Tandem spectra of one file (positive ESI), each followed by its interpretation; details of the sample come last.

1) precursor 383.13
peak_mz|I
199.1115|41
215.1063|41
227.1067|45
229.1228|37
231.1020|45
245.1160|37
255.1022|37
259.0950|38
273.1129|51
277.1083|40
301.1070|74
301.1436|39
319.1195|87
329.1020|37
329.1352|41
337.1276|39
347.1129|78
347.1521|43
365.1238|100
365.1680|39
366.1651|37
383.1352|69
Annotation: Reads as calcium adduct ion (CaC18H28O4Cl+). (p = 0.62). It comes off at 232 s.

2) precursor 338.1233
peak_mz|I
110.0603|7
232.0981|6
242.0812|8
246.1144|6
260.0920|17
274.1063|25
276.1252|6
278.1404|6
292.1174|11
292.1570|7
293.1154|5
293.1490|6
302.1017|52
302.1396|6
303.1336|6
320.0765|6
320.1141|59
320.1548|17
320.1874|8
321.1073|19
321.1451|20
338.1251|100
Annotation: Fragments with one fitting formula: 110.0603 C6H8NO+. No formula scored well. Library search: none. It comes off at 154 s.

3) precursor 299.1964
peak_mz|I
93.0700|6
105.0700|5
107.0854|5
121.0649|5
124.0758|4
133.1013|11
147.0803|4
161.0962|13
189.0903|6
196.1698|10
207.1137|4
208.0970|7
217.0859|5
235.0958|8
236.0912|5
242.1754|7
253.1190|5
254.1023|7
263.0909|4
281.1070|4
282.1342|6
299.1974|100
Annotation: Fragments with one fitting formula: 133.1013 C10H13+, 124.0758 C7H10NO+, 121.0649 C8H9O+, 107.0854 C8H11+, 105.0700 C8H9+, 93.0700 C7H9+. No formula scored well. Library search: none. It comes off at 198 s.

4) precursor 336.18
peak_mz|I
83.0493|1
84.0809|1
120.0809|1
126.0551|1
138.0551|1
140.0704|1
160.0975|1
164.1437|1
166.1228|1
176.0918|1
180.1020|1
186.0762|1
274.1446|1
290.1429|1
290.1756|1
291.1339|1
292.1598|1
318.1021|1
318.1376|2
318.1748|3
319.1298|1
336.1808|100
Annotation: Fragments with one fitting formula: 166.1228 C10H16NO+, 164.1437 C11H18N+, 160.0975 C7H14NO3+, 140.0704 C7H10NO2+, 138.0551 C7H8NO2+, 126.0551 C6H8NO2+, 120.0809 C8H10N+, 84.0809 C5H10N+, 83.0493 C5H7O+. Commonly read as 120.0809 (phenylalanine immonium), 84.0809 (lysine or pipecolate immonium), though other structures fit. No formula scored well. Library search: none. It comes off at 40 s.

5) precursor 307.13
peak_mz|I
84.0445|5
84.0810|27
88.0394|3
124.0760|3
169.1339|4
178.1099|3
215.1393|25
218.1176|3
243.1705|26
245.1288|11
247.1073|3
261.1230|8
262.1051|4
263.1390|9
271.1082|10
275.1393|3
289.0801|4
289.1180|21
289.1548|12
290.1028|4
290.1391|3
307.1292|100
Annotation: Fragments with one fitting formula: 169.1339 C9H17N2O+, 124.0760 C7H10NO+, 88.0394 C3H6NO2+, 84.0810 C5H10N+, 84.0445 C4H6NO+. Commonly read as 84.0810 (lysine or pipecolate immonium), 84.0445 (glutamate or glutamine fragment), though other structures fit. No formula scored well. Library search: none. It comes off at 158 s.

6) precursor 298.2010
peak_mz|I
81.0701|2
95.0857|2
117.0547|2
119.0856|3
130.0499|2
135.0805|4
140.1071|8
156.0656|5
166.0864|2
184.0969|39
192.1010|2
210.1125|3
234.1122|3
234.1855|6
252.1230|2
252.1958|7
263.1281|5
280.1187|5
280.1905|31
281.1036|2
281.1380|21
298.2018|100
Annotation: Fragments with one fitting formula: 156.0656 C7H10NO3+, 140.1071 C8H14NO+, 135.0805 C9H11O+, 130.0499 C5H8NO3+, 119.0856 C9H11+, 117.0547 C5H9O3+, 95.0857 C7H11+, 81.0701 C6H9+. No formula scored well. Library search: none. It comes off at 237 s.

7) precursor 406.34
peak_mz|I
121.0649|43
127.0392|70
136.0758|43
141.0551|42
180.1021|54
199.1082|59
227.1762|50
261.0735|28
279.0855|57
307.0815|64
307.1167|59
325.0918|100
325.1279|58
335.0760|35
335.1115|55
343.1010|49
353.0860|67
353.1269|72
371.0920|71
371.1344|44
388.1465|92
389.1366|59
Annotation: Fragments with one fitting formula: 141.0551 C7H9O3+, 136.0758 C8H10NO+, 127.0392 C6H7O3+, 121.0649 C8H9O+. Commonly read as 136.0758 (tyrosine immonium), though other structures fit. No formula scored well. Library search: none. It comes off at 172 s.

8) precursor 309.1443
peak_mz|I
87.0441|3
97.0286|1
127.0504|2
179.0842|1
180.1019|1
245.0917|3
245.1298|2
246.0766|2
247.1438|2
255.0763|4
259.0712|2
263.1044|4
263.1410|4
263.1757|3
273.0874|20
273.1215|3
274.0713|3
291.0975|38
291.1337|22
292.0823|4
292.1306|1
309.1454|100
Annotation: Fragments with one fitting formula: 127.0504 C5H7N2O2+, 87.0441 C4H7O2+. No formula scored well. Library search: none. It comes off at 88 s.

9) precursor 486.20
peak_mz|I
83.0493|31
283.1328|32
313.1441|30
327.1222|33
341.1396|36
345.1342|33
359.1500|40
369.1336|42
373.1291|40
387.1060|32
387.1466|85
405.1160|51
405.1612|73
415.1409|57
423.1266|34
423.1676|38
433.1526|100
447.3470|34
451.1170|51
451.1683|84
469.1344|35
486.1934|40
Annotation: Fragments with one fitting formula: 83.0493 C5H7O+. No formula scored well. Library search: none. It comes off at 238 s.

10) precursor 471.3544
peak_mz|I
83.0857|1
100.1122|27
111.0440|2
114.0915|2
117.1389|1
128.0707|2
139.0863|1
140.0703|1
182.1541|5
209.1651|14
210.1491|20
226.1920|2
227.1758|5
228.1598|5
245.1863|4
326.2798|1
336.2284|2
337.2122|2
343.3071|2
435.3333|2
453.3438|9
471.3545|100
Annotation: Fragments with one fitting formula: 128.0707 C6H10NO2+, 114.0915 C6H12NO+, 111.0440 C6H7O2+, 100.1122 C6H14N+, 83.0857 C6H11+. No formula scored well. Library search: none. It comes off at 237 s.

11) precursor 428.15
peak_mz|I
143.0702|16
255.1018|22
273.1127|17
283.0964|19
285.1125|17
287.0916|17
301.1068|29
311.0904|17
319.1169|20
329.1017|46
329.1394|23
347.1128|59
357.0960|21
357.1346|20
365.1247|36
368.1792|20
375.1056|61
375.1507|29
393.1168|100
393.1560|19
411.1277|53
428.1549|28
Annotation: Fragments with one fitting formula: 143.0702 C7H11O3+. No formula scored well. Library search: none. It comes off at 180 s.

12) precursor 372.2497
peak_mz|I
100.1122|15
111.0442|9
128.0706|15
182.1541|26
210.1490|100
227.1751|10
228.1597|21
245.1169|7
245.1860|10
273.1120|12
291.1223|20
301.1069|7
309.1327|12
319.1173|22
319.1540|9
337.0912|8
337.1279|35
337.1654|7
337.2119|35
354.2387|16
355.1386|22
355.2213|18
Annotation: Fragments with one fitting formula: 128.0706 C6H10NO2+, 111.0442 C6H7O2+, 100.1122 C6H14N+. No formula scored well. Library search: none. It comes off at 237 s.

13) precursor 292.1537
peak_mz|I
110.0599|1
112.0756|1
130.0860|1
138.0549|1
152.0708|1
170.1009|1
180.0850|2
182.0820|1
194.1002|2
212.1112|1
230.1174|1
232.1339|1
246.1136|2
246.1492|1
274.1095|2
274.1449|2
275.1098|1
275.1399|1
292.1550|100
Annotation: Fragments with one fitting formula: 152.0708 C8H10NO2+, 138.0549 C7H8NO2+, 130.0860 C6H12NO2+, 112.0756 C6H10NO+, 110.0599 C6H8NO+. No formula scored well. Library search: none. It comes off at 71 s.

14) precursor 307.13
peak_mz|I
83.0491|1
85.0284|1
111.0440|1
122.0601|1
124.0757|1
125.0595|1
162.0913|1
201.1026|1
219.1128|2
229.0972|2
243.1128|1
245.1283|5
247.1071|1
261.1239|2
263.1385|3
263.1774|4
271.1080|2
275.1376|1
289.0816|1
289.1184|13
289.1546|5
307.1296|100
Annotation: Fragments with one fitting formula: 85.0284 C4H5O2+, 83.0491 C5H7O+. No formula scored well. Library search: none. It comes off at 41 s.

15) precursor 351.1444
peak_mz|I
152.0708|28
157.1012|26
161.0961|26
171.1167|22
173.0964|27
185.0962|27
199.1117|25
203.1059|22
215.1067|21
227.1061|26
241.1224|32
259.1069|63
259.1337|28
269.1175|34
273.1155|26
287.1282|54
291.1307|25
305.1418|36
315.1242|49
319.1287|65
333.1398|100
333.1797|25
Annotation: Fragments with one fitting formula: 171.1167 C13H15+, 157.1012 C12H13+, 152.0708 C8H10NO2+. No formula scored well. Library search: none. It comes off at 248 s.

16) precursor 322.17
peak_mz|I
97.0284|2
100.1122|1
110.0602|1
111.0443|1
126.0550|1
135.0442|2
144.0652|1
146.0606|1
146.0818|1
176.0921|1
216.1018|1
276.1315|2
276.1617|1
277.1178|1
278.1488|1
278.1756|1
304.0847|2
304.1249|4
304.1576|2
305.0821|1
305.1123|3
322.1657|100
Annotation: Fragments with one fitting formula: 146.0818 C6H12NO3+, 111.0443 C6H7O2+, 110.0602 C6H8NO+, 100.1122 C6H14N+, 97.0284 C5H5O2+. No formula scored well. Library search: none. It comes off at 69 s.

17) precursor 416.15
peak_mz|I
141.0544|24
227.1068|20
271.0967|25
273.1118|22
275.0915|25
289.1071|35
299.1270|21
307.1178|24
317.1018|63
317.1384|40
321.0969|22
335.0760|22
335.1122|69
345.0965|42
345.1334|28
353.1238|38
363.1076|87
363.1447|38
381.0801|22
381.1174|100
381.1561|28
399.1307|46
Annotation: Fragments with one fitting formula: 141.0544 C7H9O3+. No formula scored well. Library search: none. It comes off at 168 s.

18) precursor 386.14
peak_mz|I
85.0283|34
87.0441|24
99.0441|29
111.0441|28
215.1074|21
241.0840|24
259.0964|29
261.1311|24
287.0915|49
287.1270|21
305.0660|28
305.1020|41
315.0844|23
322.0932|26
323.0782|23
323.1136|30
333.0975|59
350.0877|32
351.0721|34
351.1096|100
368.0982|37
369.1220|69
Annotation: Reads as calcium adduct ion (CaC12H30N2O7S+). (p = 0.68). It comes off at 116 s.

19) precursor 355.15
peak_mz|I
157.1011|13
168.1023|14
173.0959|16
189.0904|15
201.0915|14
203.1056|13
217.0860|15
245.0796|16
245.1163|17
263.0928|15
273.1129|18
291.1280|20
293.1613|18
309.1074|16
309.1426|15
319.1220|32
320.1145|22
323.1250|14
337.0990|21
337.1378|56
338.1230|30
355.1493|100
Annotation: Fragments with one fitting formula: 168.1023 C9H14NO2+, 157.1011 C12H13+. No formula scored well. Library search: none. It comes off at 175 s.

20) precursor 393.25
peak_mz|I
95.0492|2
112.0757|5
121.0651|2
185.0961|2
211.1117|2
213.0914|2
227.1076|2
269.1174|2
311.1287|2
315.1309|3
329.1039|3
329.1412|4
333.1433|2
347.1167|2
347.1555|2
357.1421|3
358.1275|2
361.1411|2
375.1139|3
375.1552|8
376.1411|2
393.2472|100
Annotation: Fragments with one fitting formula: 121.0651 C8H9O+, 112.0757 C6H10NO+, 95.0492 C6H7O+. No formula scored well. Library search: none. It comes off at 204 s.

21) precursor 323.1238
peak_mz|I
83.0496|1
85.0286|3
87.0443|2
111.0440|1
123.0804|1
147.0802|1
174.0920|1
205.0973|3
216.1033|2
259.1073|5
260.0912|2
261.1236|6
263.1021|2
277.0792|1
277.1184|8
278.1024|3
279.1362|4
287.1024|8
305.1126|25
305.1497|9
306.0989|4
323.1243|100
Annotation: Fragments with one fitting formula: 111.0440 C6H7O2+, 87.0443 C4H7O2+, 85.0286 C4H5O2+, 83.0496 C5H7O+. No formula scored well. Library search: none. It comes off at 72 s.

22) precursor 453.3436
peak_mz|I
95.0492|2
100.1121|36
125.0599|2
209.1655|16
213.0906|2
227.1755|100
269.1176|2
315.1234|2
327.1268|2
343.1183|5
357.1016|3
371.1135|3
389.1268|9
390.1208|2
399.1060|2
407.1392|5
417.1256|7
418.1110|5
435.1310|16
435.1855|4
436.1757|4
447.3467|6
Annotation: Possibly a dimer of the ion at 227.1755. Fragments with one fitting formula: 100.1121 C6H14N+. No formula scored well. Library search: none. It comes off at 178 s.

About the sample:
Source given for the study: environmental samples
Acquired on: Q Exactive
Preparation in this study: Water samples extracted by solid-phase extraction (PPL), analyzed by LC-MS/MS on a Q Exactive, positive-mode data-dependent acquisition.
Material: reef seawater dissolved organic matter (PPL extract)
Setting: coral reef, Moorea
Extract: solid-phase extraction (PPL)
Data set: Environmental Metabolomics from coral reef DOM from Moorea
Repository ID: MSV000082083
